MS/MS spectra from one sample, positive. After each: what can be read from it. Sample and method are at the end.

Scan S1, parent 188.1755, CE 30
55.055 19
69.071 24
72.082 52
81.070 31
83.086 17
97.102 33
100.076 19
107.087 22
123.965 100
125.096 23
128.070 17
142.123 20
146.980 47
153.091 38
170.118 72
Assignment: Ion formula probably C9H22N3O+. This spectrum alone may not be enough to confirm it.

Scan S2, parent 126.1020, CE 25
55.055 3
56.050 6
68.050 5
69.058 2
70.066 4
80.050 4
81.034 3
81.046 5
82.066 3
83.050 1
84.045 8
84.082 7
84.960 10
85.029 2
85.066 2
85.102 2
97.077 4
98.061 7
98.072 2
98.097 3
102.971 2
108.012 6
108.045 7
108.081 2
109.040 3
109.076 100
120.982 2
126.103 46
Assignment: Ion formula probably C6H12N3+. This spectrum alone may not be enough to confirm it.
Fragment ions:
- 68.050 C4H6N+ loss of C2H6N2
- 81.046 C4H5N2+ loss of C2H7N
- 84.082 C5H10N+ loss of CH2N2
- 97.077 C5H9N2+ loss of CH3N
- 109.076 C6H9N2+ loss of NH3
- 126.103 C6H12N3+ precursor

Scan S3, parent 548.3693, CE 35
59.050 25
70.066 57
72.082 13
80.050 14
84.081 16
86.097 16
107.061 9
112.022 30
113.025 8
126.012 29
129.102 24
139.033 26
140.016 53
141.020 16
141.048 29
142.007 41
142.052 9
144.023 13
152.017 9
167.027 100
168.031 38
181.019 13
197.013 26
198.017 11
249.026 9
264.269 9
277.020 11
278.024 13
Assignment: Ion formula probably C28H55NO7P+. This spectrum alone may not be enough to confirm it. Some main peaks are unassigned, so the spectrum may be mixed.

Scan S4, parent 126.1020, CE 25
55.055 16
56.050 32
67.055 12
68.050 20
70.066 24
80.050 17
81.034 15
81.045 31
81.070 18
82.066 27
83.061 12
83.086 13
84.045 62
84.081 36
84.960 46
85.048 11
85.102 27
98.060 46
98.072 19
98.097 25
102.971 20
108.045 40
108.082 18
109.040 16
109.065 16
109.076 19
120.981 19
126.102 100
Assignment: Ion formula probably C6H12N3+. This spectrum alone may not be enough to confirm it.

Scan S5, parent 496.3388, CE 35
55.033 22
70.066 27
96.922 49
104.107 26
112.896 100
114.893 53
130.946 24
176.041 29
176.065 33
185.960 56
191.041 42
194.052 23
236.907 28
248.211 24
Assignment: The ion is C24H51NO7P+. A better scan would help confirm this.

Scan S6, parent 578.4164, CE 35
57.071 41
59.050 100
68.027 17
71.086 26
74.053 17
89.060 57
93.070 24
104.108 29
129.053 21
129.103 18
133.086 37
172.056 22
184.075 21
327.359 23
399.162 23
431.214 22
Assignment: Low-mass fragments fit 133.086 C6H13O3+, 104.108 C5H14NO+, 93.070 C7H9+, 89.060 C4H9O2+. Commonly read as 133.086 (polyethylene glycol unit), 104.108 (choline), 89.060 (polyethylene glycol unit), though other structures fit. Formula: undetermined. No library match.

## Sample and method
Source: Homo sapiens
Instrument: Thermo LTQ XL
Material: lung tissue
This injection: chromatography: Reversed phase; ACQUITY UPLC BEH C18 (50 x 2.1mm,1.7um)
Dataset: Tissue Lipidomic Profiling for Detection of Non-Small Cell Lung Cancer
Repository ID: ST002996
